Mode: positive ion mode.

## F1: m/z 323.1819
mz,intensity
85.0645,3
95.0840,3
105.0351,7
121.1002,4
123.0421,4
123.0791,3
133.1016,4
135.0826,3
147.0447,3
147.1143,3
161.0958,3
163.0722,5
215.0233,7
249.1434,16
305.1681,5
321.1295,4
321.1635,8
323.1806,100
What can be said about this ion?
Best ion formula, uncertain: C18H27O5+. A better scan would help confirm this. It comes off at 4.1 min.

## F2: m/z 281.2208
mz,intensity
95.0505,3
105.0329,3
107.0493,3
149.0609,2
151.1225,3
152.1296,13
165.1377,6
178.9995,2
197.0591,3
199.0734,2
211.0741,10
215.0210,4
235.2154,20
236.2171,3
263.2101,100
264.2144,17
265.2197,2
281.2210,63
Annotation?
Best ion formula, uncertain: C16H29N2O2+. Estimated probability 0.50. It comes off at 4.1 min.

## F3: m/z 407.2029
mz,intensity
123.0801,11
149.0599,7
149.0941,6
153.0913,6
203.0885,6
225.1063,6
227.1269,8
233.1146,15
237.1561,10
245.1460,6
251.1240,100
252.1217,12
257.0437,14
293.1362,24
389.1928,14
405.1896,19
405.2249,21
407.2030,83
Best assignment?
Best ion formula, uncertain: C20H32NaO7+. Estimated probability 0.69. It comes off at 4.2 min.

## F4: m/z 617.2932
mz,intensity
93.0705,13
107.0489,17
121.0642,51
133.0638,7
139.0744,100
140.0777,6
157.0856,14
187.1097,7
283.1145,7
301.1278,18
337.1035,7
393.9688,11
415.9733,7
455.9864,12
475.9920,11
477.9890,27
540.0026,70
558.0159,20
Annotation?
Fragments: 301.1278 C14H21O7+, 157.0856 C8H13O3+, 139.0744 C8H11O2+, 121.0642 C8H9O+, 107.0489 C7H7O+, 93.0705 C7H9+. Best ion formula, uncertain: C33H45O11+. Estimated probability 0.78. It comes off at 4.2 min.

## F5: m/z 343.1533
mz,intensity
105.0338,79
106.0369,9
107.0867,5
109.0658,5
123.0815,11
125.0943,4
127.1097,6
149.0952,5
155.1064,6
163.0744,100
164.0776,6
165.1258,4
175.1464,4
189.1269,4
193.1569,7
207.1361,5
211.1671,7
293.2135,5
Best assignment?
Best ion formula, uncertain: C20H23O5+. Estimated probability 0.70. It comes off at 4.3 min.
Possible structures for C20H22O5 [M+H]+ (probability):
  Di(propylene glycol) dibenzoate, CC(COCC(C)OC(=O)c1ccccc1)OC(=O)c1ccccc1, p=0.43
  3-(3-benzoyloxypropoxy)propyl benzoate, O=C(OCCCOCCCOC(=O)c1ccccc1)c1ccccc1, p=0.15
  2-(2-benzoyloxypropoxy)propyl benzoate, CC(COC(=O)c1ccccc1)OCC(C)OC(=O)c1ccccc1, p=0.06
  something else, p=0.36

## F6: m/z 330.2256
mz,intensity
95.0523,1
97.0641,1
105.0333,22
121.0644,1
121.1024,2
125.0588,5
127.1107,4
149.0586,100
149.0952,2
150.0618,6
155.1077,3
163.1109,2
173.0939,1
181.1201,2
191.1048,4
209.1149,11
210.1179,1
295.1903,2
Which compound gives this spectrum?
Ion C17H32NO5+, likely [M+NH4]+ of C17H28O5; structure open. A better scan would help confirm this. Estimated probability 0.75. It comes off at 4.4 min.

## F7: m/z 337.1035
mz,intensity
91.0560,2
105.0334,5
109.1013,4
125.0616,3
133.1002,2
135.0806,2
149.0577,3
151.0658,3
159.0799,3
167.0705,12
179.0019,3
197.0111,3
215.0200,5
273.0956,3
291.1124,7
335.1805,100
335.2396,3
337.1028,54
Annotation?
Best ion formula, uncertain: C18H18NaO5+. A better scan would help confirm this. It comes off at 4.4 min.

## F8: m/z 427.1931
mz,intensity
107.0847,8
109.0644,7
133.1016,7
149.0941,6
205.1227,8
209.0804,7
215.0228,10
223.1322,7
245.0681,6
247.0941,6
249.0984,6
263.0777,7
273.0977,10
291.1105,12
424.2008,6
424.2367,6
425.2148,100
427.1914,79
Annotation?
Composition C19H32NaO9+; not identified further. Another ion of the same compound would help confirm this. Some main peaks are unassigned, so the spectrum may be mixed. It comes off at 4.4 min.

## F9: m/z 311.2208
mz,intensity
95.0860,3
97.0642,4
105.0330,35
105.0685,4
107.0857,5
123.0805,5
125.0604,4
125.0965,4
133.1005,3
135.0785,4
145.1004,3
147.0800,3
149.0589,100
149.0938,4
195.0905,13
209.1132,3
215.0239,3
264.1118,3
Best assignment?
Ion C18H31O4+, likely [M+H]+ of C18H30O4; structure open. Estimated probability 0.74. It comes off at 4.4 min.

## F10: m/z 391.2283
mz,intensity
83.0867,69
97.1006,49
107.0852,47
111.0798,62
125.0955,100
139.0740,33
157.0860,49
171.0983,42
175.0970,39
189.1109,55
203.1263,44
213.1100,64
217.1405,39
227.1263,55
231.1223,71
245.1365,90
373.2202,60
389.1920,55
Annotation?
Best ion formula, uncertain: C19H35O8+. It comes off at 4.4 min.

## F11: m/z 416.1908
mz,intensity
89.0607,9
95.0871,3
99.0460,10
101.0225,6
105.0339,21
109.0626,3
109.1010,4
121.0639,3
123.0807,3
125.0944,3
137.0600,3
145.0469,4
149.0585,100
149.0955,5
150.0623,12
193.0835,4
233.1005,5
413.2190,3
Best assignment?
Ion C19H30NO9+, likely [M+NH4]+ of C19H26O9; structure open. Likely class: Benzene and substituted derivatives. A better scan would help confirm this. Estimated probability 0.92. It comes off at 4.5 min.
Possible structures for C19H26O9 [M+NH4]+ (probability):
  O=C(O)CCC(=O)OCCOCCOCCOCCOC(=O)c1ccccc1 (in silico), p=0.19
  something else, p=0.81

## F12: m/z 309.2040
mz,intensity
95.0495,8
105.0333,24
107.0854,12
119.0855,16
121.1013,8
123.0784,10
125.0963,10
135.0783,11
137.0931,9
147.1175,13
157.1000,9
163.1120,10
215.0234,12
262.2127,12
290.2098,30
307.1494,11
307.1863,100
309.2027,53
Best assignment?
Best ion formula, uncertain: C18H29O4+. This spectrum alone may not be enough to confirm it. It comes off at 4.5 min.

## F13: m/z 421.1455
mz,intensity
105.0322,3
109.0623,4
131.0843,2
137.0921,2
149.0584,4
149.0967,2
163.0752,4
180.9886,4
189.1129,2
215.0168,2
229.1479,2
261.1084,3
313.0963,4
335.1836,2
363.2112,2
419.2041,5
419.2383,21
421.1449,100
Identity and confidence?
Best ion formula, uncertain: C19H26NaO9+. A better scan would help confirm this. It comes off at 4.5 min.

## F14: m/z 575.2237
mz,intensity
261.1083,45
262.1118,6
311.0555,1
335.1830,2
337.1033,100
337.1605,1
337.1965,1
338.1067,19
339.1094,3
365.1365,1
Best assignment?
Best ion formula, uncertain: C31H36NaO9+. Estimated probability 0.60. It comes off at 4.5 min.

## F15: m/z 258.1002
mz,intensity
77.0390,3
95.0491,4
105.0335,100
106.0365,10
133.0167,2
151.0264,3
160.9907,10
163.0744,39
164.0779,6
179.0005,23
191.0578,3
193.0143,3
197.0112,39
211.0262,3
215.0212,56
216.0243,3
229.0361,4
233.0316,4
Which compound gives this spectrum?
Reads as calcium adduct ion (CaC10H20NO4+). Estimated probability 0.52. It comes off at 4.5 min.

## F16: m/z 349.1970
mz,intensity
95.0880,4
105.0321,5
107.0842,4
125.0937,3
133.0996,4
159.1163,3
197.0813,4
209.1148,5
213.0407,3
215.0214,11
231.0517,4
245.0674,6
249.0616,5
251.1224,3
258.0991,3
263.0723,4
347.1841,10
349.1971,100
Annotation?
Best ion formula, uncertain: C20H29O5+. A better scan would help confirm this. It comes off at 4.6 min.

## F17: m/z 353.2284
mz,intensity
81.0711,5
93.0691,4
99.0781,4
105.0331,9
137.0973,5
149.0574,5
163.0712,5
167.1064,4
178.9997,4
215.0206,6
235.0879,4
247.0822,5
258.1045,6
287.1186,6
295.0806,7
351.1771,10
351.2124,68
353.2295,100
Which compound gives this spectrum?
Best ion formula, uncertain: C20H33O5+. A better scan would help confirm this. It comes off at 4.7 min.

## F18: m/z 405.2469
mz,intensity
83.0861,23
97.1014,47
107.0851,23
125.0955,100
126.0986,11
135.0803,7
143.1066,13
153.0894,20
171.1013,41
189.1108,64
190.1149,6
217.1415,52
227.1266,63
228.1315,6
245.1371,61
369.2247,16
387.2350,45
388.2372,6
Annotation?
Best ion formula, uncertain: C20H37O8+. It comes off at 4.7 min.

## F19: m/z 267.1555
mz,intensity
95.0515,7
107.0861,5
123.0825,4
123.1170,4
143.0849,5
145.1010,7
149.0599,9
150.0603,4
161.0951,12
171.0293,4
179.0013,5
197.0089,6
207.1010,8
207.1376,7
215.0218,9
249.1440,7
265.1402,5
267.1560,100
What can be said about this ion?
Best ion formula, uncertain: C13H24NaO4+. A better scan would help confirm this. It comes off at 4.7 min.

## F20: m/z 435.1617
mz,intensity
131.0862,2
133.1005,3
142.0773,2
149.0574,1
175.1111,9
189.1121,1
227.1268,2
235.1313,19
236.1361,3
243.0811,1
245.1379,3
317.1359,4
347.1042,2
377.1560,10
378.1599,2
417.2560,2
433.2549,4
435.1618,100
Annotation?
Best ion formula, uncertain: C20H28NaO9+. A better scan would help confirm this. Estimated probability 0.74. It comes off at 4.8 min.

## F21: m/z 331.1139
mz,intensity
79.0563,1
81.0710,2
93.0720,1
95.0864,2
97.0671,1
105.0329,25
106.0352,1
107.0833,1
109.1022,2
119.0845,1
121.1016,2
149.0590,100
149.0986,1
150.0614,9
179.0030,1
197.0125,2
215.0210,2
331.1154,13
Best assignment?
Ion C16H20NaO6+, likely [M+Na]+ of C16H20O6; structure open. Estimated probability 0.83. It comes off at 4.8 min.
Possible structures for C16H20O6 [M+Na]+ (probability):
  2-[2-(2-prop-2-enoyloxyethoxy)ethoxy]ethyl benzoate, C=CC(=O)OCCOCCOCCOC(=O)c1ccccc1, p=0.09
  CCOC(=O)CC1(C2(c3ccccc3)OCCO2)OCCO1, p=0.08
  something else, p=0.83

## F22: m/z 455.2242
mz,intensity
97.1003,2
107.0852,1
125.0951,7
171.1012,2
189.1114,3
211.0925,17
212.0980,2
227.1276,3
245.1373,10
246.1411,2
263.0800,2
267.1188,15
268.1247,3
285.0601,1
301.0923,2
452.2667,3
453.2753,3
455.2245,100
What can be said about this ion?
Fragments: 211.0925 C9H16NaO4+, 189.1114 C9H17O4+, 125.0951 C8H13O+. Best ion formula, uncertain: C21H36NaO9+. It comes off at 4.8 min.

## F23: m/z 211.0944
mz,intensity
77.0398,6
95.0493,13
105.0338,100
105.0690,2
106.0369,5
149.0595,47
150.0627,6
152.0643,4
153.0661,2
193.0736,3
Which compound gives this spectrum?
Likely 2-(2-Hydroxyethoxy)ethyl benzoate, O=C(OCCOCCO)c1ccccc1 (C11H14O4, [M+H]+). Likely class: Benzene and substituted derivatives. Estimated probability 0.75. It comes off at 4.9 min.
Possible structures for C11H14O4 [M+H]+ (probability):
  2-(2-Hydroxyethoxy)ethyl benzoate, O=C(OCCOCCO)c1ccccc1, p=0.75
  something else, p=0.25

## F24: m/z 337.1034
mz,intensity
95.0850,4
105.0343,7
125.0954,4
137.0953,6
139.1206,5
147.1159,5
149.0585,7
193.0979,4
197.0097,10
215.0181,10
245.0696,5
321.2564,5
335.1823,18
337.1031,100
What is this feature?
Best ion formula, uncertain: C18H18NaO5+. A better scan would help confirm this. It comes off at 4.9 min.

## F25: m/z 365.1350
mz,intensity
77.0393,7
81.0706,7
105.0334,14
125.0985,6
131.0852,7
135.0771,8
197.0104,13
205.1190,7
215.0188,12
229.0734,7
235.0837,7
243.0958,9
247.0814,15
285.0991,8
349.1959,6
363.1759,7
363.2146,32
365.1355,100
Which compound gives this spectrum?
Best ion formula, uncertain: C20H22NaO5+. A better scan would help confirm this. It comes off at 4.9 min.

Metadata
Sample origin: Homo sapiens
Acquired on: maXis
Preparation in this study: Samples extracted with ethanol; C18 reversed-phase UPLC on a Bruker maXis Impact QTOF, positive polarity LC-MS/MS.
Method: C18 RP-UPLC maXis Impact positive mode
Clinical group: healthy late preterm infant
Material: oral cavity swab
Keywords: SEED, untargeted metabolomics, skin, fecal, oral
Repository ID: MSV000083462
